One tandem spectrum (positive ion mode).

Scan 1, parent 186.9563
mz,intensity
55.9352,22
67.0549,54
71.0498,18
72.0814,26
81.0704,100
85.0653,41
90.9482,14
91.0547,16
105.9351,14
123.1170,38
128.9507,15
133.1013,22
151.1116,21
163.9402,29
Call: Likely iron adduct ion: FeC4H5NO4+. A better scan would help confirm this. It comes off at 3.0 min.

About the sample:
Acquired on: Q Exactive
Study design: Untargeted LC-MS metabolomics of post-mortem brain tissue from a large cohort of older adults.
Run type: blank
Project: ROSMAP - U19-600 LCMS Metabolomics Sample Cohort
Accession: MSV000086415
